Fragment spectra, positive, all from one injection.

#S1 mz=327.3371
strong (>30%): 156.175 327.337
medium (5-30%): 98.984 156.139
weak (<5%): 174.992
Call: C20H43N2O+; most likely C20H42N2O as [M+H]+. No structure assigned. Confidence 0.72. Eluted at 9.3 min.
Peak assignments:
  156.139 C9H18NO+ loss of C11H25N
  156.175 C10H22N+ loss of C10H21NO
  327.337 C20H43N2O+ precursor

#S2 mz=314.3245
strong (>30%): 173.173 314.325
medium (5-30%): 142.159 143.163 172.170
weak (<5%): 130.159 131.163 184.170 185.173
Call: Ion formula probably C19H41N2O+. What was isolated is the M+1 isotope of that ion. Confidence 0.56. Eluted at 9.1 min.

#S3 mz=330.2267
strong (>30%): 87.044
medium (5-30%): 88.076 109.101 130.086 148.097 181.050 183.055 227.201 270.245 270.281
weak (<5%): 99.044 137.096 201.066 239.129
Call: Ion formula probably C17H32NO5+. This scan alone may not settle the call. Confidence 0.58. Eluted at 9.1 min.
Peak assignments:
  87.044 C4H7O2+
  109.101 C8H13+
  137.096 C9H13O+ loss of C8H19NO4
  181.050 C9H9O4+ loss of C8H23NO
  227.201 C14H27O2+ loss of C3H5NO3

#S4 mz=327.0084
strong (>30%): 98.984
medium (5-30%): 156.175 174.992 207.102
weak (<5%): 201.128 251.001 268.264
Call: Ion formula probably C9H19Cl3O4P+. Class: Organic phosphoric acids and derivatives. Confidence 0.70. Eluted at 9.3 min.
Ranked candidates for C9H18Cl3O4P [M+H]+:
  Tris(1-chloro-2-propyl)phosphate, CC(CCl)OP(=O)(OC(C)CCl)OC(C)CCl: 0.30
  not listed: 0.70

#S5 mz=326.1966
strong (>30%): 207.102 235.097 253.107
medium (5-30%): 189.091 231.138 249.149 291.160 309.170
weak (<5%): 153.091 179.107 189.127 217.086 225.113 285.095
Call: C17H28NO5+; most likely C17H24O5 as [M+NH4]+. No structure assigned. Confidence 0.97. Eluted at 9.4 min.
Peak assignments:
  153.091 C9H13O2+ loss of C8H15NO3
  179.107 C11H15O2+ loss of C6H13NO3
  207.102 C12H15O3+ loss of C5H13NO2
  231.138 C15H19O2+ loss of C2H9NO3
  249.149 C15H21O3+ loss of C2H7NO2
  253.107 C13H17O5+ loss of C4H11N
  291.160 C17H23O4+ loss of H2O + NH3
  309.170 C17H25O5+ loss of NH3

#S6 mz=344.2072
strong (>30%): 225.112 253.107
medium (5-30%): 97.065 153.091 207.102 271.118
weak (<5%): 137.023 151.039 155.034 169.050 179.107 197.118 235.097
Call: C17H30NO6+; most likely C17H26O6 as [M+NH4]+. No structure assigned. Much of the strong signal is not assigned to this ion. Eluted at 8.8 min.

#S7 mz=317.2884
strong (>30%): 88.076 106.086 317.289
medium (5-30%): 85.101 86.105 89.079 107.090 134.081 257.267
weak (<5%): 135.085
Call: Ion formula probably C18H38NO3+. What was isolated is the M+1 isotope of that ion. Confidence 0.77. Eluted at 9.3 min.

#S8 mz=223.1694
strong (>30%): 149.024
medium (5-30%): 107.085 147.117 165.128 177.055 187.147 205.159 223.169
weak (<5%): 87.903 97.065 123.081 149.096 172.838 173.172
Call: Ion formula C14H23O2+; adduct and structure open. This scan alone may not settle the call. Much of the strong signal is not assigned to this ion. Eluted at 9.0 min.

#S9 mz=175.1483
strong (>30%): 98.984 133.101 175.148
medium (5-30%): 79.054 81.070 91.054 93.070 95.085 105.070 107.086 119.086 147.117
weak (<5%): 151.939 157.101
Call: Ion formula C13H19+; adduct and structure open. Confidence 0.98. Eluted at 9.2 min.
Ranked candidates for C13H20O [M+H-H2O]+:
  Ionone, CC(=O)C=CC1C(C)=CCCC1(C)C: 0.10
  2,4,7-Tridecatrienal, CCCCCC=CCC=CC=CC=O: 0.06
  CCC=CC=CC=CC=CC(O)CC (in silico): 0.04
  6-prop-1-en-2-yl-2,3,4,4a,5,6,7,8-octahydronaphthalen-2-ol, C=C(C)C1CCC2=CC(O)CCC2C1: 0.04
  C=CC=CCC(O)C=CC=CCCC (in silico): 0.03
  not listed: 0.73
Peak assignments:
  79.054 C6H7+ loss of C7H12
  81.070 C6H9+ loss of C7H10
  91.054 C7H7+ loss of C6H12
  93.070 C7H9+ loss of C6H10
  95.085 C7H11+ loss of C6H8
  105.070 C8H9+ loss of C5H10
  107.086 C8H11+ loss of C5H8
  119.086 C9H11+ loss of C4H8
  133.101 C10H13+ loss of C3H6
  147.117 C11H15+ loss of C2H4
  175.148 C13H19+ precursor

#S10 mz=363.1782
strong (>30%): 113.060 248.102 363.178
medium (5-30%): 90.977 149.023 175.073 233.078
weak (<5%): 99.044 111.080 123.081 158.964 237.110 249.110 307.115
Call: Ion formula probably C18H28NaO6+. Confidence 0.81. Eluted at 9.3 min.
Peak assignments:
  111.080 C7H11O+
  113.060 C6H9O2+
  149.023 C8H5O3+
  175.073 C9H12NaO2+ loss of C9H16O4
  233.078 C11H14NaO4+ loss of C7H14O2
  237.110 C11H18NaO4+ loss of C7H10O2
  248.102 C12H17NaO4+•
  249.110 C12H18NaO4+ loss of C6H10O2
  363.178 C18H28NaO6+ precursor

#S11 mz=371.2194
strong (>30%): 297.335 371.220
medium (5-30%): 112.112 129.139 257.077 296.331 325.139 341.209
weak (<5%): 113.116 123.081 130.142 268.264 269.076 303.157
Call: Ion formula probably C21H32NaO4+. This scan alone may not settle the call. Eluted at 9.1 min.

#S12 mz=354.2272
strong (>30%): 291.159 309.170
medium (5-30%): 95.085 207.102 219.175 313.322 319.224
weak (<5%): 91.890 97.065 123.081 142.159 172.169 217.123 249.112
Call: C19H32NO5+; most likely C19H28O5 as [M+NH4]+. No structure assigned. This scan alone may not settle the call. Confidence 0.70. Eluted at 9.1 min.
Peak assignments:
  95.085 C7H11+
  97.065 C6H9O+
  123.081 C8H11O+
  172.169 C10H22NO+ loss of C9H10O4
  207.102 C12H15O3+ loss of C7H17NO2
  219.175 C15H23O+ loss of C4H9NO4
  291.159 C17H23O4+ loss of C2H9NO
  309.170 C17H25O5+ loss of C2H7N

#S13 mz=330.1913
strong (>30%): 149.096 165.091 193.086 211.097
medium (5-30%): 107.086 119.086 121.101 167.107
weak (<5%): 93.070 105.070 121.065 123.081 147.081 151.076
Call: C16H28NO6+; most likely C16H24O6 as [M+NH4]+. No structure assigned. Confidence 0.86. Eluted at 9.4 min.
Peak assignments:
  107.086 C8H11+
  119.086 C9H11+
  121.065 C8H9O+
  121.101 C9H13+
  147.081 C10H11O+ loss of C6H17NO5
  149.096 C10H13O+ loss of C6H15NO5
  165.091 C10H13O2+ loss of C6H15NO4
  167.107 C10H15O2+ loss of C6H13NO4
  211.097 C11H15O4+ loss of C5H13NO2

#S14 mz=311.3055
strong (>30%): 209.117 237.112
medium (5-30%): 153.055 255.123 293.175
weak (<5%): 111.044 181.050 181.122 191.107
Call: Ion formula probably C19H39N2O+. This scan alone may not settle the call. Much of the strong signal is not assigned to this ion. Eluted at 9.2 min.

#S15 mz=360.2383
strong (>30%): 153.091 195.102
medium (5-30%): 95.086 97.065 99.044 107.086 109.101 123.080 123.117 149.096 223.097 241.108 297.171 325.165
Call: Ion formula probably C18H34NO6+. Confidence 0.57. Eluted at 8.8 min.
Peak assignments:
  95.086 C7H11+
  97.065 C6H9O+
  99.044 C5H7O2+
  107.086 C8H11+
  109.101 C8H13+
  123.080 C8H11O+
  123.117 C9H15+
  149.096 C10H13O+
  153.091 C9H13O2+
  195.102 C11H15O3+ loss of C7H19NO3
  297.171 C16H25O5+ loss of C2H9NO

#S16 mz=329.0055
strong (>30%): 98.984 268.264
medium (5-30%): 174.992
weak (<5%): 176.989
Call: Ion formula probably C9H19Cl3O4P+. What was isolated is the M+2 isotope of that ion. Eluted at 9.3 min.

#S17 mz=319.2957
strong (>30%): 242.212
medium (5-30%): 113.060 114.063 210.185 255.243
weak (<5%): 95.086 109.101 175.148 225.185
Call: Low-mass fragments fit 113.060 C6H9O2+. Candidate ion formulas, none certain: C17H39N2O3+ (score 0.21, explains 72%). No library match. Eluted at 9.2 min.

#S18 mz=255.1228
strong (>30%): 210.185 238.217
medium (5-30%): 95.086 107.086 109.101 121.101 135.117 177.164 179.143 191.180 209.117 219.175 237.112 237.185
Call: Ion formula C13H19O5+; adduct and structure open. This scan alone may not settle the call. Much of the strong signal is not assigned to this ion. Eluted at 9.2 min.

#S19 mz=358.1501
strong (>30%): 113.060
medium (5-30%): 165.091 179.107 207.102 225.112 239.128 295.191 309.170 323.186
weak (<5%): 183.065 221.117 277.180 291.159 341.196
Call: Ion formula probably C16H24NO8+. Confidence 0.74. Eluted at 9.3 min.
Peak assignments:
  113.060 C6H9O2+
  165.091 C10H13O2+ loss of C6H11NO6
  179.107 C11H15O2+ loss of C5H9NO6
  207.102 C12H15O3+ loss of C4H9NO5
  221.117 C13H17O3+ loss of C3H7NO5
  225.112 C12H17O4+ loss of C4H7NO4
  239.128 C13H19O4+ loss of C3H5NO4

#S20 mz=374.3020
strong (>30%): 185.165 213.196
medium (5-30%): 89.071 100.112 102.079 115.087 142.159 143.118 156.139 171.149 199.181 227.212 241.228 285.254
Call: Ion formula probably C19H40N3O4+. Confidence 0.54. Eluted at 9.1 min.
Peak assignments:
  89.071 C3H9N2O+
  100.112 C6H14N+
  115.087 C5H11N2O+
  142.159 C9H20N+
  143.118 C7H15N2O+
  156.139 C9H18NO+
  171.149 C9H19N2O+
  185.165 C10H21N2O+ loss of C9H19NO3
  199.181 C11H23N2O+ loss of C8H17NO3
  213.196 C12H25N2O+ loss of C7H15NO3
  227.212 C13H27N2O+ loss of C6H13NO3
  241.228 C14H29N2O+ loss of C5H11NO3
  285.254 C16H33N2O2+ loss of C3H7NO2

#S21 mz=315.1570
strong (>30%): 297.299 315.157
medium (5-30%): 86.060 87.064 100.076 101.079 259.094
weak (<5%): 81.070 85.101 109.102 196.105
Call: Ion formula C17H24NaO4+; adduct and structure open. Another ion of the same compound would help confirm this. Much of the strong signal is not assigned to this ion. Eluted at 9.5 min.

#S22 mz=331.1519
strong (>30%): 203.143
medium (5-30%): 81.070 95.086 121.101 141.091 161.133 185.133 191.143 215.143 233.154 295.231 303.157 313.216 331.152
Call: Ion formula probably C17H24NaO5+. Confidence 0.79. Eluted at 8.9 min.
Peak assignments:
  81.070 C6H9+
  95.086 C7H11+
  121.101 C9H13+
  141.091 C8H13O2+ loss of C9H11NaO3
  161.133 C12H17+ loss of C5H7NaO5
  185.133 C14H17+ loss of C3H7NaO5
  191.143 C13H19O+ loss of C4H5NaO4
  203.143 C14H19O+ loss of C3H5NaO4
  215.143 C15H19O+ loss of C2H5NaO4
  233.154 C15H21O2+ loss of C2H3NaO3
  303.157 C16H24NaO4+ loss of CO
  331.152 C17H24NaO5+ precursor

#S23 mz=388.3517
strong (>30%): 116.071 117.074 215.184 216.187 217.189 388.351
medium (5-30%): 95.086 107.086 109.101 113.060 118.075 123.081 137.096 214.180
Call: Low-mass fragments fit 137.096 C9H13O+, 123.081 C8H11O+, 116.071 C5H10NO2+, 113.060 C6H9O2+, 109.101 C8H13+, 107.086 C8H11+, 95.086 C7H11+. No formula scored well. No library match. Eluted at 9.0 min.

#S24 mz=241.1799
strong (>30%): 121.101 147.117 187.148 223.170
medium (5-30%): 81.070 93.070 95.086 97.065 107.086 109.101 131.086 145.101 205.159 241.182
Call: A weak lead: FA 14:2;O, C14H24O3, [M+H]+. Confidence 0.51. Eluted at 9.0 min.
Peak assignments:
  81.070 C6H9+ loss of C8H16O3
  93.070 C7H9+ loss of C7H16O3
  95.086 C7H11+ loss of C7H14O3
  97.065 C6H9O+ loss of C8H16O2
  107.086 C8H11+ loss of C6H14O3
  109.101 C8H13+ loss of C6H12O3
  121.101 C9H13+ loss of C5H12O3
  131.086 C10H11+ loss of C4H14O3
  145.101 C11H13+ loss of C3H12O3
  147.117 C11H15+ loss of C3H10O3
  187.148 C14H19+ loss of 3 H2O
  205.159 C14H21O+ loss of 2 H2O
  223.170 C14H23O2+ loss of H2O
  241.182 C14H25O3+ precursor

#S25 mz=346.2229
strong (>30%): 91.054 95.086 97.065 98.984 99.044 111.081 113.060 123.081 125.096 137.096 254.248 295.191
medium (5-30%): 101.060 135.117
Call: Ion formula probably C17H32NO6+. Confidence 0.82. Eluted at 9.3 min.
Peak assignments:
  91.054 C7H7+
  95.086 C7H11+
  97.065 C6H9O+
  99.044 C5H7O2+
  101.060 C5H9O2+
  111.081 C7H11O+
  113.060 C6H9O2+
  123.081 C8H11O+
  125.096 C8H13O+
  135.117 C10H15+
  137.096 C9H13O+

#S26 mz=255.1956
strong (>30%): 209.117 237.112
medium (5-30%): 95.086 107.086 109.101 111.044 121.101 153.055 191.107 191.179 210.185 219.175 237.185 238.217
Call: Ion formula C15H27O3+; adduct and structure open. Much of the strong signal is not assigned to this ion. Eluted at 9.2 min.

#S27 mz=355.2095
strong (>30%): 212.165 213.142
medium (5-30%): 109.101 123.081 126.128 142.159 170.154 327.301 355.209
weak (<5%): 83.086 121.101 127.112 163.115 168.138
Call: Low-mass fragments fit 170.154 C10H20NO+, 142.159 C9H20N+, 126.128 C8H16N+, 123.081 C8H11O+, 109.101 C8H13+. No formula scored well. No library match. Eluted at 9.4 min.

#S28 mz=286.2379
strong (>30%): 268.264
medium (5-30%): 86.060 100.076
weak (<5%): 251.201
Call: Ion formula probably C16H32NO3+. Much of the strong signal is not assigned to this ion. Eluted at 9.0 min.

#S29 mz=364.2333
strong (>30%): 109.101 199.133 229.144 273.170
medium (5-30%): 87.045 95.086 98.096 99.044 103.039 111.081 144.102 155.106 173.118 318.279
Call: Ion formula probably C17H34NO7+. Confidence 0.81. Eluted at 9.4 min.
Peak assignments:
  87.045 C4H7O2+
  95.086 C7H11+
  98.096 C6H12N+
  99.044 C5H7O2+
  103.039 C4H7O3+
  109.101 C8H13+
  111.081 C7H11O+
  144.102 C7H14NO2+
  155.106 C9H15O2+
  173.118 C9H17O3+ loss of C8H17NO4
  199.133 C11H19O3+ loss of C6H15NO4
  229.144 C12H21O4+ loss of C5H13NO3
  273.170 C14H25O5+ loss of C3H9NO2

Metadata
Source given for the study: Ocean Environmental Samples
Acquired on: Q Exactive
Sample: method: Q Exactive LC-MS
Dataset: 220420 PlumesBlooms EnvMetabOrbi
